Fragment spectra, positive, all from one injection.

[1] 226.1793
strong (>30%): 132.0442 180.1743 [C12H22N+ loss of CH2O2]
medium (5-30%): 81.0703 [C6H9+] 95.0858 [C7H11+] 106.0653 [C7H8N+] 114.0915 [C6H12NO+] 117.9799 133.0476 163.1478 [C12H19+ loss of CH5NO2] 226.1796 [precursor]
Call: Composition C13H24NO2+; not identified further. Retention 8.4 min.

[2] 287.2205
strong (>30%): 69.0704 [C5H9+] 98.9846 111.1169 [C8H15+] 119.0856 [C9H11+] 135.0806 [C9H11O+]
medium (5-30%): 58.0657 63.0001 95.0494 [C6H7O+] 107.0494 [C7H7O+] 124.9997
Call: Composition C16H31O4+; not identified further. A better scan would help confirm this. Retention 8.5 min.

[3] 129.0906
strong (>30%): 55.0549 [C4H7+ loss of C3H6O2] 69.0703 [C5H9+ loss of C2H4O2] 71.0496 [C4H7O+ loss of C3H6O] 83.0860 [C6H11+ loss of CH2O2] 88.0760 89.0600 101.0235 113.9637
medium (5-30%): 73.0652 [C4H9O+ loss of C3H4O] 84.0446
Call: Ion C7H13O2+, likely [M+H]+ of C7H12O2; structure open. Retention 8.4 min.

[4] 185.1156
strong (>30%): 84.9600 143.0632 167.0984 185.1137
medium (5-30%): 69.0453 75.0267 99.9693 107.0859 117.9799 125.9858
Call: Fragments with one fitting formula: 107.0859 C8H11+. Retention 8.5 min.

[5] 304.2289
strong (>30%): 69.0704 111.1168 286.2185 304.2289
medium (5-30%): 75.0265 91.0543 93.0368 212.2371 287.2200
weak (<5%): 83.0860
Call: Neutral losses: H2O to 286.2185. Fragments with one fitting formula: 111.1168 C8H15+, 91.0543 C7H7+, 69.0704 C5H9+. Tentative formulas, best first: C16H34NO2S+ (score 0.48, explains 84%). Retention 8.4 min.

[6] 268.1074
strong (>30%): 169.0753 [C11H9N2+ loss of C4H5NO2] 240.1125 [C14H14N3O+ loss of CO] 268.1070 [precursor]
medium (5-30%): 96.0812 98.9843 149.0235 170.0839 [C11H10N2+•] 197.0704 [C12H9N2O+ loss of C3H5NO] 212.1185 [C13H14N3+ loss of C2O2] 225.0658 [C13H9N2O2+ loss of C2H5N]
Call: Ion C15H14N3O2+, likely [M+H]+ of C15H13N3O2; structure open. A better scan would help confirm this. Retention 8.5 min.

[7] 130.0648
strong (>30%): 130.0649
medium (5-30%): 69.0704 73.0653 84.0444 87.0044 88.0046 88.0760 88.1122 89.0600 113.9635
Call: Best ion formula, uncertain: C9H8N+. Possibly formed in the source. Retention 8.5 min.

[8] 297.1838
strong (>30%): 133.0649 [C9H9O+] 145.1012 [C11H13+] 149.0231 251.1785 [C19H23+ loss of CH2O2] 297.1833 [precursor]
medium (5-30%): 157.1010 [C12H13+] 195.1170 [C15H15+] 214.9174 256.1076 282.1595 [C19H22O2+•]
Call: Best ion formula, uncertain: C20H25O2+. Retention 8.5 min.

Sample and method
The study covers: Bacteria, Fungi
Acquired on: Q Exactive Plus
Material: building material coupon swab
Setting: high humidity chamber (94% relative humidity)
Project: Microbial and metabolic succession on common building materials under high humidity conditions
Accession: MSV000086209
